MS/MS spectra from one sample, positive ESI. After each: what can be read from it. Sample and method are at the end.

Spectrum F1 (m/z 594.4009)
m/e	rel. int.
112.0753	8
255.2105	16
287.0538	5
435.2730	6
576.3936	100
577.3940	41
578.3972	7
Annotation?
C33H56NO8+; most likely C33H55NO8 as [M+H]+. No structure assigned. Retention time: 148 s.

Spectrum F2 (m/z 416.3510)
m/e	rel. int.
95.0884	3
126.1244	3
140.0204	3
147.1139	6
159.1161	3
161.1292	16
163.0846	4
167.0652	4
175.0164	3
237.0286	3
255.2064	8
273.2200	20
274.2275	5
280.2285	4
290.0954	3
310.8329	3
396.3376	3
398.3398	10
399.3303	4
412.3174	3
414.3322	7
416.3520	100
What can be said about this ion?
Tentatively Tomatidine, CC1CCC2(NC1)OC1CC3C4CCC5CC(O)CCC5(C)C4CCC3(C)C1C2C (C27H45NO2, [M+H]+). Retention time: 161 s.

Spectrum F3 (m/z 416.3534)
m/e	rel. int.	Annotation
114.0907	1	C6H12NO+
124.1117	1	C8H14N+
126.1264	1	C8H16N+
133.0992	1	C10H13+
145.0995	1	C11H13+
147.1167	2	C11H15+
159.1167	1	C12H15+
161.1315	8	C12H17+
162.1360	1
173.1308	1	C13H17+
255.2107	8	C19H27+
256.2142	1
273.2205	11	C19H29O+
274.2245	2
398.3418	9	C27H44NO+ (H2O lost)
399.3415	3
414.3351	1
416.3540	100	C27H46NO2+ precursor
What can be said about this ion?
[M+H]+ of C27H45NO2, probably Tomatidine, CC1CCC2(NC1)OC1CC3C4CCC5CC(O)CCC5(C)C4CCC3(C)C1C2C. (p = 0.75). Retention time: 173 s.
Candidates for C27H45NO2 [M+H]+, with the chance of each: 75% Tomatidine, CC1CCC2(NC1)OC1CC3C4CCC5CC(O)CCC5(C)C4CCC3(C)C1C2C | 25% other

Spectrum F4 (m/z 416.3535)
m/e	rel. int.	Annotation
107.0856	1	C8H11+
114.0906	1	C6H12NO+
124.1112	1	C8H14N+
126.1272	1	C8H16N+
145.0998	1	C11H13+
147.1155	2	C11H15+
159.1178	1	C12H15+
161.1315	8	C12H17+
162.1351	1
173.1305	1	C13H17+
255.2103	9	C19H27+
256.2131	1
273.2209	10	C19H29O+
274.2238	2
398.3407	10	C27H44NO+ (H2O lost)
399.3428	3
414.3360	1
416.3542	100	C27H46NO2+ precursor
Which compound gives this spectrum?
[M+H]+ of C27H45NO2, probably Tomatidine, CC1CCC2(NC1)OC1CC3C4CCC5CC(O)CCC5(C)C4CCC3(C)C1C2C. (p = 0.75). Retention time: 175 s.
Candidates for C27H45NO2 [M+H]+, with the chance of each: 75% Tomatidine, CC1CCC2(NC1)OC1CC3C4CCC5CC(O)CCC5(C)C4CCC3(C)C1C2C | 25% other

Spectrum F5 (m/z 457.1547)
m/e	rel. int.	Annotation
85.0266	9	C4H5O2+
97.0264	100	C5H5O2+
99.0375	7
101.0234	7	C4H5O3+
109.0258	33
112.1123	6
115.0379	49	C5H7O3+
127.0372	53	C6H7O3+
128.0385	6
129.1372	10
134.1205	6
145.0465	36
148.1409	10
163.0629	6
187.0568	7	C8H11O5+
203.2156	7
223.0593	7	C11H11O5+
241.0710	9	C11H13O6+
259.0798	12	C11H15O7+
295.1020	17	C11H19O9+
330.3230	8
416.3514	19
Best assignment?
Composition C17H29O14+; not identified further. A better scan would help confirm this. (p = 0.91). Retention time: 182 s.

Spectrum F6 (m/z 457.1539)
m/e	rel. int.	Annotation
97.0261	100	C5H5O2+
99.0408	13
109.0253	19
115.0386	42	C5H7O3+
127.0399	47	C6H7O3+
134.1237	18
145.0477	41	C6H9O4+
161.1354	10
163.0573	11	C6H11O5+
202.9615	10
223.0613	10	C11H11O5+
252.2332	32
259.0830	10
295.1050	10
314.1574	9
323.3002	12
340.3300	14
367.1328	10
385.3102	15
414.3265	16
416.3549	33
430.3705	10
Best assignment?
Best ion formula, uncertain: C17H29O14+. (p = 0.54). Retention time: 184 s.

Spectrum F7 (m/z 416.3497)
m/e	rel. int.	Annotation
105.0712	2	C8H9+
124.1093	2
126.1200	2
133.1036	2
135.1160	3	C10H15+
149.1307	2	C11H17+
161.1326	10	C12H17+
163.1147	2
173.1311	2	C13H17+
191.0714	2
213.1609	2	C16H21+
215.1745	2
255.2123	7	C19H27+
271.1995	3
273.2229	11	C19H29O+
274.2200	4
397.3136	2
398.3404	18	C27H44NO+ (H2O lost)
399.0674	2
399.3474	3
414.3353	14
416.3502	100	C27H46NO2+ precursor
Which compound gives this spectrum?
Tentatively Tomatidine, CC1CCC2(NC1)OC1CC3C4CCC5CC(O)CCC5(C)C4CCC3(C)C1C2C (C27H45NO2, [M+H]+). (p = 0.69). Retention time: 197 s.
Candidates for C27H45NO2 [M+H]+, with the chance of each: 69% Tomatidine, CC1CCC2(NC1)OC1CC3C4CCC5CC(O)CCC5(C)C4CCC3(C)C1C2C | 31% other

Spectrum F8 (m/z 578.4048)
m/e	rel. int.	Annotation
97.0274	1	C5H5O2+
109.1012	1	C8H13+
114.0919	1	C6H12NO+
124.1125	1	C8H14N+
126.1251	2
145.0997	1	C11H13+
147.1142	2	C11H15+
159.1147	2	C12H15+
161.1323	5	C12H17+
162.1360	1
173.1292	1
215.1799	1	C16H23+
253.1909	1	C19H25+
255.2108	15	C19H27+
256.2145	4
273.2188	2	C19H29O+
435.2730	3	C25H39O6+
436.2801	1
560.3942	7	C33H54NO6+ (H2O lost)
561.3984	3
576.3862	6
578.4038	100	C33H56NO7+ precursor
Which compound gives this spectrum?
[M+H]+ of C33H55NO7; a weak lead is CC1CCC2(NC1)OC1CC3C4CCC5CC(OC6OC(CO)C(O)C(O)C6O)CCC5(C)C4CCC3(C)C1C2C or something close to it. (p = 0.70). Retention time: 199 s.
Candidates for C33H55NO7 [M+H]+, with the chance of each: 70% CC1CCC2(NC1)OC1CC3C4CCC5CC(OC6OC(CO)C(O)C(O)C6O)CCC5(C)C4CCC3(C)C1C2C | 30% other

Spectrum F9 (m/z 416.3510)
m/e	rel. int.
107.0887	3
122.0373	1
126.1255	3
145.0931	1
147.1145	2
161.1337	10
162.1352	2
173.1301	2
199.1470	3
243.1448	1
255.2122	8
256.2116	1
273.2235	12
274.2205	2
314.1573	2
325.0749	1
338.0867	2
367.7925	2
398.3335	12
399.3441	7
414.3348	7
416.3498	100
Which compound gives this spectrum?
Composition C27H46NO2+; not identified further. A better scan would help confirm this. Retention time: 199 s.

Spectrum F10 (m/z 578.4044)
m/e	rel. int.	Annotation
109.0981	1
121.1021	1	C9H13+
124.1100	2	C8H14N+
126.1275	1	C8H16N+
127.0392	1	C6H7O3+
145.1001	1	C11H13+
147.1137	4
159.1167	2	C12H15+
161.1293	4
213.1600	1
253.1945	2	C19H25+
255.2091	18	C19H27+
256.2136	2
273.2209	1	C19H29O+
398.3375	1	C27H44NO+
435.2685	4	C25H39O6+
436.2753	1
560.3937	6	C33H54NO6+ (H2O lost)
561.3947	3
562.3994	1
576.3860	5
578.4031	100	C33H56NO7+ precursor
Which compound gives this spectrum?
[M+H]+ of C33H55NO7; a weak lead is CC1CCC2(NC1)OC1CC3C4CCC5CC(OC6OC(CO)C(O)C(O)C6O)CCC5(C)C4CCC3(C)C1C2C or something close to it. Likely class: Steroids and steroid derivatives. (p = 0.58). Retention time: 202 s.
Candidates for C33H55NO7 [M+H]+, with the chance of each: 58% CC1CCC2(NC1)OC1CC3C4CCC5CC(OC6OC(CO)C(O)C(O)C6O)CCC5(C)C4CCC3(C)C1C2C | 6% Capsicastrine, CC1CCC(C(C)C2C(O)CC3C4CC=C5CC(OC6OC(CO)C(O)C(O)C6O)CCC5(C)C4CCC32C)NC1 | 36% other

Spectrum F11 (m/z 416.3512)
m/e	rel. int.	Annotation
121.1057	3
126.1268	3	C8H16N+
133.0973	2
135.1177	2	C10H15+
147.1192	2
159.1132	4
161.1315	9	C12H17+
162.1320	3
171.1368	3	C10H19O2+
253.1911	2
255.2136	8
256.2198	4
273.2196	18	C19H29O+
274.2221	4
276.1097	3
356.1042	3
398.3362	12	C27H44NO+ (H2O lost)
399.3404	3
413.3113	2
414.3295	6
416.3512	100	C27H46NO2+ precursor
Identity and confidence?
[M+H]+ of C27H45NO2, probably Tomatidine, CC1CCC2(NC1)OC1CC3C4CCC5CC(O)CCC5(C)C4CCC3(C)C1C2C. Likely class: Steroids and steroid derivatives. (p = 0.72). Retention time: 202 s.
Candidates for C27H45NO2 [M+H]+, with the chance of each: 72% Tomatidine, CC1CCC2(NC1)OC1CC3C4CCC5CC(O)CCC5(C)C4CCC3(C)C1C2C | 28% other

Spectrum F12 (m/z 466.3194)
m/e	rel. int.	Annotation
145.0990	4	C11H13+
157.1003	4	C12H13+
158.0804	5	C7H12NO3+
199.1468	10	C15H19+
209.1317	17	C16H17+
210.1320	4
211.1467	7	C16H19+
213.1610	13	C16H21+
225.1617	8	C17H21+
227.1490	16
229.1585	4	C16H21O+
241.1838	7
293.2238	5
295.2323	8
309.2548	5	C23H33+
319.2414	42	C24H31+
320.2446	11
337.2526	94
338.2553	22
412.2841	100	C26H38NO3+ (3 H2O lost)
413.2860	38
430.2924	7	C26H40NO4+ (2 H2O lost)
Best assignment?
Tentatively glycocholic acid, CC(CCC(=O)NCC(=O)O)C1CCC2C3C(O)CC4CC(O)CCC4(C)C3CC(O)C12C (C26H43NO6, [M+H]+). (p = 0.57). Retention time: 216 s.
Candidates for C26H43NO6 [M+H]+, with the chance of each: 57% glycocholic acid, CC(CCC(=O)NCC(=O)O)C1CCC2C3C(O)CC4CC(O)CCC4(C)C3CC(O)C12C | 6% CC(CCC(=O)NCC(=O)O)C1CCC2C3(O)CCC4CC(O)CCC4(C)C3CC(O)C12C | 37% other

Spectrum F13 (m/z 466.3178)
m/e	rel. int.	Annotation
145.0990	6	C11H13+
171.1163	5	C13H15+
199.1432	13
209.1335	18	C16H17+
211.1445	11	C16H19+
213.1607	13	C16H21+
223.1458	8	C17H19+
225.1631	8	C17H21+
227.1478	16
229.1568	6	C16H21O+
237.1634	7	C18H21+
255.1737	5	C18H23O+
293.2248	5
295.2340	9
319.2402	40	C24H31+
320.2419	10
337.2511	60	C24H33O+
338.2556	26
412.2827	100	C26H38NO3+ (3 H2O lost)
413.2852	29
414.2990	6
430.2933	5	C26H40NO4+ (2 H2O lost)
Annotation?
Tentatively glycocholic acid, CC(CCC(=O)NCC(=O)O)C1CCC2C3C(O)CC4CC(O)CCC4(C)C3CC(O)C12C (C26H43NO6, [M+H]+). (p = 0.56). Retention time: 219 s.
Candidates for C26H43NO6 [M+H]+, with the chance of each: 56% glycocholic acid, CC(CCC(=O)NCC(=O)O)C1CCC2C3C(O)CC4CC(O)CCC4(C)C3CC(O)C12C | 6% CC(CCC(=O)NCC(=O)O)C1CCC2C3(O)CCC4CC(O)CCC4(C)C3CC(O)C12C | 38% other

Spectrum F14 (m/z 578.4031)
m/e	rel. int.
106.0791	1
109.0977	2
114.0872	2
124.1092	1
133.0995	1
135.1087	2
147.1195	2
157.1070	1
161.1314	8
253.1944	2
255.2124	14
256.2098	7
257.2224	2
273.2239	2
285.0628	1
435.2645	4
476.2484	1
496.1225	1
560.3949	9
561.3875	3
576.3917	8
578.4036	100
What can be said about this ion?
Composition C33H56NO7+; not identified further. Retention time: 229 s.

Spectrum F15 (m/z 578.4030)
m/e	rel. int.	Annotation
119.0905	2
126.1238	2
135.1106	2
143.0767	2
145.0968	3
147.1155	3	C11H15+
161.1335	9
162.1282	2	C11H16N+
173.1218	2
177.1338	2
253.1954	2	C19H25+
255.2112	19	C19H27+
256.2225	2
273.2174	10	C19H29O+
274.2192	4
383.1080	3
435.2697	5	C25H39O6+
558.3790	2
560.3940	8	C33H54NO6+ (H2O lost)
561.3859	3
576.3886	9
578.4011	100	C33H56NO7+ precursor
Which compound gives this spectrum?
C33H56NO7+; most likely C33H55NO7 as [M+H]+. No structure assigned. (p = 0.78). Retention time: 231 s.
Candidates for C33H55NO7 [M+H]+, with the chance of each: 47% CC1CCC2(NC1)OC1CC3C4CCC5CC(OC6OC(CO)C(O)C(O)C6O)CCC5(C)C4CCC3(C)C1C2C | 53% other

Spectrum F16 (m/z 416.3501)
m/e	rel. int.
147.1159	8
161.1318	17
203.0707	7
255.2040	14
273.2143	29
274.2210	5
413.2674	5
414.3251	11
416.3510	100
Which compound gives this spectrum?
Composition C27H46NO2+; not identified further. Retention time: 237 s.

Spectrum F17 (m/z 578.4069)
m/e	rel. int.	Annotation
124.1125	2	C8H14N+
126.1301	2
147.1156	3	C11H15+
161.1299	6	C12H17+
185.1350	3
216.1713	2
250.0416	3
253.1894	4
255.2093	11	C19H27+
256.2115	4
258.2314	2
273.2284	2
375.7693	3
435.2693	4	C25H39O6+
560.3990	8
561.4010	3
576.3978	8
578.4017	100
Identity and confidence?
[M+H]+ of C33H55NO7; a weak lead is CC1CCC2(NC1)OC1CC3C4CCC5CC(OC6OC(CO)C(O)C(O)C6O)CCC5(C)C4CCC3(C)C1C2C or something close to it. (p = 0.64). Retention time: 257 s.
Candidates for C33H55NO7 [M+H]+, with the chance of each: 64% CC1CCC2(NC1)OC1CC3C4CCC5CC(OC6OC(CO)C(O)C(O)C6O)CCC5(C)C4CCC3(C)C1C2C | 36% other

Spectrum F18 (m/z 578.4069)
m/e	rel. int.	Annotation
114.0935	2
161.1297	9	C12H17+
162.1325	5
253.1993	2
254.1963	2
255.2114	26	C19H27+
256.2201	5
273.2135	3
303.0612	3
305.0168	3
335.2028	3	C16H31O7+
405.2941	2	C25H41O4+
435.2759	8	C25H39O6+
560.3973	10	C33H54NO6+ (H2O lost)
561.4169	6
576.3889	10
576.8314	3
578.4032	100	C33H56NO7+ precursor
Annotation?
[M+H]+ of C33H55NO7; a weak lead is CC1CCC2(NC1)OC1CC3C4CCC5CC(OC6OC(CO)C(O)C(O)C6O)CCC5(C)C4CCC3(C)C1C2C or something close to it. (p = 0.56). Retention time: 260 s.
Candidates for C33H55NO7 [M+H]+, with the chance of each: 56% CC1CCC2(NC1)OC1CC3C4CCC5CC(OC6OC(CO)C(O)C(O)C6O)CCC5(C)C4CCC3(C)C1C2C | 6% Capsicastrine, CC1CCC(C(C)C2C(O)CC3C4CC=C5CC(OC6OC(CO)C(O)C(O)C6O)CCC5(C)C4CCC32C)NC1 | 38% other

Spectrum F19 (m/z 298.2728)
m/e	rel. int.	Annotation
95.0472	6	C6H7O+
95.0888	8
98.0599	8	C5H8NO+
107.0842	8	C8H11+
109.0843	6
133.0877	5
220.2047	6	C15H26N+ (C3H10O2 lost)
245.2308	5
250.2512	40	C17H32N+ (CH4O2 lost)
260.2336	6
262.2500	24	C18H32N+ (2 H2O lost)
280.2590	100	C18H34NO+ (H2O lost)
281.2671	23
Identity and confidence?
A weak lead: SPB 18:2;O2, C18H35NO2, [M+H]+. (p = 0.61). Retention time: 283 s.

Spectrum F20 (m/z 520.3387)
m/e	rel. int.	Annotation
104.1068	14	C5H14NO+
124.9991	16	C2H6O4P+
184.0735	100
185.0756	6
520.3387	9	C26H51NO7P+ precursor
Annotation?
C26H51NO7P+; most likely C26H50NO7P as [M+H]+. No structure assigned. Likely class: Glycerophospholipids. (p = 0.98). Retention time: 301 s.

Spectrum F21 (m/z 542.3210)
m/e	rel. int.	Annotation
104.1061	8	C5H14NO+
146.9788	11
216.1191	7	C8H19NNaO4+
238.1715	5
337.2752	20
354.0968	5
365.0945	4
368.9807	5
419.1663	4
483.2463	100	C23H41NaO7P+ (C3H9N lost)
484.2515	22
485.2620	6	C23H43NaO7P+ (C3H7N lost)
509.7762	5
538.2992	8
Annotation?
C26H50NNaO7P+; most likely C26H50NO7P as [M+Na]+. No structure assigned. (p = 0.95). Retention time: 305 s.

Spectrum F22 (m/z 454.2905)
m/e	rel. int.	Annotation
282.2786	19	C18H36NO+
313.2718	100	C19H37O3+
314.2733	23
Best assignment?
A weak lead: LPE 16:0, C21H44NO7P, [M+H]+. A better scan would help confirm this. (p = 0.51). Retention time: 313 s.

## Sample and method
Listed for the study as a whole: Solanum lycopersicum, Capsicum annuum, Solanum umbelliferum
MS platform: micrOTOF-Q II
Preparation in this study: Tissue extracted in 2:2:1 ethyl acetate:methanol:water with bead beating, dried, resuspended in 9:1 methanol:water; Agilent 1290 UHPLC, C18 Kinetex column, Bruker QTOF ESI positive, DDA.
Extract: ethyl acetate:methanol:water 2:2:1
Data set: 3D Nightshades MTQ
MassIVE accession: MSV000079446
